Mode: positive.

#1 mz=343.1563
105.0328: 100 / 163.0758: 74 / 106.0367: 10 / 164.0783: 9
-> [M+H]+ of C20H22O5; best candidate, uncertain: Di(propylene glycol) dibenzoate, CC(COCC(C)OC(=O)c1ccccc1)OC(=O)c1ccccc1. Likely class: Benzene and substituted derivatives. Estimated probability 0.60. Eluted at 393 s.
Assigned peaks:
- 105.0328 C7H5O+
- 163.0758 C10H11O2+
Structure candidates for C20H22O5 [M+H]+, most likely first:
- Di(propylene glycol) dibenzoate, CC(COCC(C)OC(=O)c1ccccc1)OC(=O)c1ccccc1, p=0.60
- 2-(2-benzoyloxypropoxy)propyl benzoate, CC(COC(=O)c1ccccc1)OCC(C)OC(=O)c1ccccc1, p=0.11
- 3-(3-benzoyloxypropoxy)propyl benzoate, O=C(OCCCOCCCOC(=O)c1ccccc1)c1ccccc1, p=0.10
- 2-(1-benzoyloxypropan-2-yloxy)propyl benzoate, CC(COC(=O)c1ccccc1)OC(C)COC(=O)c1ccccc1, p=0.09
- other, p=0.10

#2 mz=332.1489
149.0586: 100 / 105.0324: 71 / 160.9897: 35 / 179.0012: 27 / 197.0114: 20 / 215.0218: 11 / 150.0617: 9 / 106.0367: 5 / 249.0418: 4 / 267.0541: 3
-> Likely Diethylene glycol dibenzoate, O=C(OCCOCCOC(=O)c1ccccc1)c1ccccc1 (C18H18O5, [M+NH4]+). Estimated probability 0.85. Eluted at 359 s.
Assigned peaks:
- 105.0324 C7H5O+ benzoyl
- 149.0586 C9H9O2+
Structure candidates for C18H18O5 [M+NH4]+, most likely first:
- Diethylene glycol dibenzoate, O=C(OCCOCCOC(=O)c1ccccc1)c1ccccc1, p=0.85
- other, p=0.15

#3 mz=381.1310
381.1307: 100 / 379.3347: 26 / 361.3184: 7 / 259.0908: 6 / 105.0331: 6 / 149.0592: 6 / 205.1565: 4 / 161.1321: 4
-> Ion formula C20H22NaO6+; adduct and structure open. This scan alone may not settle the call. Eluted at 345 s.

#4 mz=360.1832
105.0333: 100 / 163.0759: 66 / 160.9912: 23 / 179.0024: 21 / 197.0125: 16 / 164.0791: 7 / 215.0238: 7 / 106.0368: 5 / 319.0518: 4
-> Ion formula probably C20H26NO5+. This ion alone may not settle the call. Estimated probability 0.65. Eluted at 405 s.
Assigned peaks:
- 105.0333 C7H5O+
- 163.0759 C10H11O2+

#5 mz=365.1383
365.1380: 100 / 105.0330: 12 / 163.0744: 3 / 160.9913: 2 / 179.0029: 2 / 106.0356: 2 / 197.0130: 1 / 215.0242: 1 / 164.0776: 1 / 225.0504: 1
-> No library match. Ranked ion formulas (unconfirmed): C14H25N2O7S+ (score 0.08, explains 100%). Eluted at 391 s.

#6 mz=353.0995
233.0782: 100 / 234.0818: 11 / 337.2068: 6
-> Ion C18H18NaO6+, likely [M+Na]+ of C18H18O6; structure open. Estimated probability 0.90. Eluted at 367 s.
Structure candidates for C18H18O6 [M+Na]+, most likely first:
- O=C(OCCOCCOC(=O)c1ccccc1O)c1ccccc1 (in silico), p=0.22
- other, p=0.78

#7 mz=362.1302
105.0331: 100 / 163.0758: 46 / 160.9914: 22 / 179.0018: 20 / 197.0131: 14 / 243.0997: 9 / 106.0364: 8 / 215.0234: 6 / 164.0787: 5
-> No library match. No confident formula. Eluted at 401 s.

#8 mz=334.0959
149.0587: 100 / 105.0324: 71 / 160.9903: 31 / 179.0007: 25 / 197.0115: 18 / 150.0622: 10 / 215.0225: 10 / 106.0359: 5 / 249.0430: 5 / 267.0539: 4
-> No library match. Ranked ion formulas (unconfirmed): C15H17N3O4P+ (score 0.10, explains 96%). Eluted at 358 s.

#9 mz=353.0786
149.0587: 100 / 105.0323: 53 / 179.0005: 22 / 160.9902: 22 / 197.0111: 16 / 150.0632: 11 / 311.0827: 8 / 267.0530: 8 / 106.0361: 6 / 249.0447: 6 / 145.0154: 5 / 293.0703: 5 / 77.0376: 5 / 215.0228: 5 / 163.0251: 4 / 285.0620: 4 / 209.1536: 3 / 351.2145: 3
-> Likely Diethylene glycol dibenzoate, O=C(OCCOCCOC(=O)c1ccccc1)c1ccccc1 (C18H18O5, [M+K]+). Likely class: Benzene and substituted derivatives. Estimated probability 0.87. Eluted at 359 s.
Assigned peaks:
- 77.0376 C6H5+ phenyl
- 105.0323 C7H5O+ benzoyl
- 149.0587 C9H9O2+
- 215.0228 C14H8K+
Structure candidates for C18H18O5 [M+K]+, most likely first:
- Diethylene glycol dibenzoate, O=C(OCCOCCOC(=O)c1ccccc1)c1ccccc1, p=0.87
- other, p=0.13

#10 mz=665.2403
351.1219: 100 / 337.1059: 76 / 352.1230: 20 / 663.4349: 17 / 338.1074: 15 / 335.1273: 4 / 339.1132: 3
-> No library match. Ranked ion formulas (unconfirmed): C32H41O15+ (score 0.19, explains 80%); C39H37O10+ (score 0.11, explains 80%). Eluted at 379 s.

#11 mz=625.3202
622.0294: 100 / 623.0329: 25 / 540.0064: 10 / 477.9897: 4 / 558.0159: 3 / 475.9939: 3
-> Ion formula probably C30H50NaO12+. This ion alone may not settle the call. Some main peaks are unassigned, so the spectrum may be mixed. Eluted at 346 s.

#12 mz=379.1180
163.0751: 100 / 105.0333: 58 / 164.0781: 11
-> Ion C20H20NaO6+, likely [M+Na]+ of C20H20O6; structure open. Likely class: Benzene and substituted derivatives. Estimated probability 0.81. Eluted at 395 s.
Assigned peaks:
- 105.0333 C7H5O+
- 163.0751 C10H11O2+
Structure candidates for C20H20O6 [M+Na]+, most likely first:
- CC(COC(=O)C(C)OC(=O)c1ccccc1)OC(=O)c1ccccc1 (in silico), p=0.06
- CC(COC(=O)c1ccccc1)OC(=O)C(C)OC(=O)c1ccccc1 (in silico), p=0.04
- other, p=0.90

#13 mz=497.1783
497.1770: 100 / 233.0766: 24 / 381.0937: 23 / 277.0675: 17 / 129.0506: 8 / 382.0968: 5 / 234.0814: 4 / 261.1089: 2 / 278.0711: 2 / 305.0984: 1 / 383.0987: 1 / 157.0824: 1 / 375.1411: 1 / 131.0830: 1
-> Ion C25H30NaO9+, likely [M+Na]+ of C25H30O9; structure open. Likely class: Benzene and substituted derivatives. Estimated probability 0.90. Eluted at 338 s.
Assigned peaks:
- 129.0506 C4H10NaO3+
- 157.0824 C6H14NaO3+
- 381.0937 C19H18NaO7+
- 497.1770 C25H30NaO9+ precursor

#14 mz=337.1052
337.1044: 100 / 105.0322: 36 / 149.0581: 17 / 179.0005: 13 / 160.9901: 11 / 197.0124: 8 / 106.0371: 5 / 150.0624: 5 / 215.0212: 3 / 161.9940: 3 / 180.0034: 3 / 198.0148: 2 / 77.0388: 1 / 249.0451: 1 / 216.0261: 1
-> Likely Diethylene glycol dibenzoate, O=C(OCCOCCOC(=O)c1ccccc1)c1ccccc1 (C18H18O5, [M+Na]+). Likely class: Benzene and substituted derivatives. Estimated probability 0.87. Eluted at 357 s.
Assigned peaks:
- 105.0322 C7H5O+ benzoyl
- 149.0581 C9H9O2+
- 337.1044 C18H18NaO5+ precursor
Structure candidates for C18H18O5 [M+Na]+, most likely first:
- Diethylene glycol dibenzoate, O=C(OCCOCCOC(=O)c1ccccc1)c1ccccc1, p=0.87
- other, p=0.13

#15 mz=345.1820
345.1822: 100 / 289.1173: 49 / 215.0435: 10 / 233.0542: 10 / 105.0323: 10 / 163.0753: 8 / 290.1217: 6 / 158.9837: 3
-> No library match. Ranked ion formulas (unconfirmed): C19H25N2O4+ (score 0.65, explains 92%). Top candidate: [M+H]+ of C19H24N2O4. Under C19H25N2O4+: main product ions: 289.1173 C15H17N2O4+, 233.0542 C11H9N2O4+, 215.0435 C11H7N2O3+, 163.0753 C10H11O2+, 105.0323 C7H5O+. Precursor loses C4H8 to 289.1173. Eluted at 383 s.

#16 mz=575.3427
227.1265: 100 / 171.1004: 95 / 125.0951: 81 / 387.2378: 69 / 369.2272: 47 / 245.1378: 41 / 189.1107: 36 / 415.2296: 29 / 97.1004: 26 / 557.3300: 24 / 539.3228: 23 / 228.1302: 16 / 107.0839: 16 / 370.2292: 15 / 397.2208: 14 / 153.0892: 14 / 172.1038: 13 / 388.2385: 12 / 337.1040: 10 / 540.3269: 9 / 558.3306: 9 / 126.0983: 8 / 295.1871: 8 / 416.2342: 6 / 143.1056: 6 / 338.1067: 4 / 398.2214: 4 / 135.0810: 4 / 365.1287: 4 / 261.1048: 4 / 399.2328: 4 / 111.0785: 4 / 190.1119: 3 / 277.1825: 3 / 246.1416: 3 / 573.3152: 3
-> Ion formula probably C29H51O11+. Eluted at 338 s.
Assigned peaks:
- 97.1004 C7H13+
- 107.0839 C8H11+
- 125.0951 C8H13O+
- 135.0810 C9H11O+
- 143.1056 C8H15O2+
- 153.0892 C9H13O2+
- 171.1004 C9H15O3+
- 189.1107 C9H17O4+
- 227.1265 C12H19O4+
- 245.1378 C12H21O5+
- 295.1871 C17H27O4+
- 369.2272 C20H33O6+
- 387.2378 C20H35O7+
- 397.2208 C21H33O7+
- 415.2296 C21H35O8+
- 539.3228 C29H47O9+ (loss of 2 H2O)
- 557.3300 C29H49O10+ (loss of H2O)

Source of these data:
Species: Homo sapiens
Mass spectrometer: maXis
Preparation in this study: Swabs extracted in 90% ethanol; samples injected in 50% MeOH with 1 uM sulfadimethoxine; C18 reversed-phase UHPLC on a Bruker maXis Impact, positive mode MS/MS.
Clinical group: pregnant
Method: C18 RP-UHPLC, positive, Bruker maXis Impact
Treatment: before probiotic supplement
Material: rectal swab
Title: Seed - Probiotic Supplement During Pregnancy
